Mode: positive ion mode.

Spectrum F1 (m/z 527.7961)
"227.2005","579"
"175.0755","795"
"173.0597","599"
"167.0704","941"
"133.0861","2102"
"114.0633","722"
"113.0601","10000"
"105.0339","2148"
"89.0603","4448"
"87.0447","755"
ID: Low-mass fragments fit 89.0603 C4H9O2+, 87.0447 C4H7O2+. No confident formula. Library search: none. RT = 15.3 min

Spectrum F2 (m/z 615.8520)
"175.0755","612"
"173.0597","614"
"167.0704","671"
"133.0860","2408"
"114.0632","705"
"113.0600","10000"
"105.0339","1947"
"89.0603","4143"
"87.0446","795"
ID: Low-mass fragments fit 89.0603 C4H9O2+, 87.0446 C4H7O2+. No confident formula. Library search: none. RT = 15.3 min

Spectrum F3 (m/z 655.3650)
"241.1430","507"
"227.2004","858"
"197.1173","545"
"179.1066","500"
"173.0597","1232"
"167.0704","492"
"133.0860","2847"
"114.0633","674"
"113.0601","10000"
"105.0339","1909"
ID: Ranked ion formulas (unconfirmed): C34H55O12+ 0.12. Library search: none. RT = 15.2 min

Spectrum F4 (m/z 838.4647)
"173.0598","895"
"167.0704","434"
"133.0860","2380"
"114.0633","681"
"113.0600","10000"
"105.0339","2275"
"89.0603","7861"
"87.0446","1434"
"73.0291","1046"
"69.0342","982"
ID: Low-mass fragments fit 89.0603 C4H9O2+, 87.0446 C4H7O2+, 73.0291 C3H5O2+. No confident formula. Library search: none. RT = 15.3 min

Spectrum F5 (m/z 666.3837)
"359.0281","863"
"239.1278","554" = C13H19O4+
"197.1174","449" = C11H17O3+
"179.1066","447" = C11H15O2+
"173.0597","820"
"167.0703","474" = C9H11O3+
"133.0860","2671"
"114.0632","664"
"113.0600","10000" = C6H9O2+
"105.0339","1836" = C7H5O+
ID: Tentative composition C35H56NO11+. RT = 15.2 min

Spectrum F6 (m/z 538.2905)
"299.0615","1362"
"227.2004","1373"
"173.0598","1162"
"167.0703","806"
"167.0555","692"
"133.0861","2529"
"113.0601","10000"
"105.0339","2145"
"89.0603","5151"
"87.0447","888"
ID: Low-mass fragments fit 89.0603 C4H9O2+, 87.0447 C4H7O2+. No confident formula. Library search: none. RT = 15.3 min

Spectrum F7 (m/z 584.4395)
"227.2004","3567" = C14H27O2+
"175.0755","910" = C11H11O2+
"173.0597","991"
"167.0703","906" = C9H11O3+
"133.0860","2036"
"113.0600","10000" = C6H9O2+
"105.0339","2751" = C7H5O+
"89.0603","6782" = C4H9O2+
"87.0447","1211" = C4H7O2+
"69.0342","959" = C4H5O+
ID: [M+NH4]+ of C29H58O10; a weak lead is CCCCCCCCCCCC(=O)OCCOCCOCCOCCOCCOCCOCCOCCOC or something close to it. RT = 15.2 min.
Candidates for C29H58O10 [M+NH4]+, with the chance of each: CCCCCCCCCCCC(=O)OCCOCCOCCOCCOCCOCCOCCOCCOC (34%); not listed (66%)

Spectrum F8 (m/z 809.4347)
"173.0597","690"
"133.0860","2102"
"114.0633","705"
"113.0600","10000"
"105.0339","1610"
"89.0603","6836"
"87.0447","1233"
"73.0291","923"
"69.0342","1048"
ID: Low-mass fragments fit 89.0603 C4H9O2+, 87.0447 C4H7O2+, 73.0291 C3H5O2+. No confident formula. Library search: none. RT = 15.3 min

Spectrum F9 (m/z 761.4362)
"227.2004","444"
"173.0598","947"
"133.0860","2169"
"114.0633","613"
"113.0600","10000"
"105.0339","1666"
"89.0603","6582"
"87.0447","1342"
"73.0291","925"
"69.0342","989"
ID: Low-mass fragments fit 89.0603 C4H9O2+, 87.0447 C4H7O2+, 73.0291 C3H5O2+. No confident formula. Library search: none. RT = 15.2 min

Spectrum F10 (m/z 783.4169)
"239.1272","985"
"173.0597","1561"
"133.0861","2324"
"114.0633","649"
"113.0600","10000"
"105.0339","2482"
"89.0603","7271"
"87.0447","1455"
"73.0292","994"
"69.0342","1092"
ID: Low-mass fragments fit 89.0603 C4H9O2+, 87.0447 C4H7O2+, 73.0292 C3H5O2+. No confident formula. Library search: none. RT = 15.3 min

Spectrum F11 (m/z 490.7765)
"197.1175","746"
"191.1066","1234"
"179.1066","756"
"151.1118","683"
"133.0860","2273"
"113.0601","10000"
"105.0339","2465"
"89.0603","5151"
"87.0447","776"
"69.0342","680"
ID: Low-mass fragments fit 89.0603 C4H9O2+, 87.0447 C4H7O2+. No confident formula. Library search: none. RT = 15.3 min

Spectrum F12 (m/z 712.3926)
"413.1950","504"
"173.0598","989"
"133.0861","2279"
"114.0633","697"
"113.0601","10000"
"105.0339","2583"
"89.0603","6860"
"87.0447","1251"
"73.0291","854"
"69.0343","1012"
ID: Low-mass fragments fit 89.0603 C4H9O2+, 87.0447 C4H7O2+, 73.0291 C3H5O2+. Ranked ion formulas (unconfirmed): C36H58NO13+ 0.15. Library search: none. RT = 15.3 min

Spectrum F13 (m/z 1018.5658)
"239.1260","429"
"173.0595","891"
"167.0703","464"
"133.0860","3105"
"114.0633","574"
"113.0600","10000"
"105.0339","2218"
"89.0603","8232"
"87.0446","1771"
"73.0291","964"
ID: Low-mass fragments fit 89.0603 C4H9O2+, 87.0446 C4H7O2+, 73.0291 C3H5O2+. No confident formula. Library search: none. RT = 15.3 min

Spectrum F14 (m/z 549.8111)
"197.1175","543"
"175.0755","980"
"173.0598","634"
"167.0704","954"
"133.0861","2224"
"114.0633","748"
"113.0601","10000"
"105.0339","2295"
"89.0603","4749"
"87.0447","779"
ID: Low-mass fragments fit 89.0603 C4H9O2+, 87.0447 C4H7O2+. No confident formula. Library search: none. RT = 15.3 min

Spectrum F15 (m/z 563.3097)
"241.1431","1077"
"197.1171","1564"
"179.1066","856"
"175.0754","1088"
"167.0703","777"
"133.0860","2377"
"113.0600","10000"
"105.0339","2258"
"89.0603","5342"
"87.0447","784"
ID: Low-mass fragments fit 89.0603 C4H9O2+, 87.0447 C4H7O2+. Ranked ion formulas (unconfirmed): C27H47O12+ 0.11. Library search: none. RT = 15.2 min

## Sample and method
Organism or sample type: Theonella swinhoei
Mass spectrometer: Q Exactive
Strain: yellow chemotype
Dataset: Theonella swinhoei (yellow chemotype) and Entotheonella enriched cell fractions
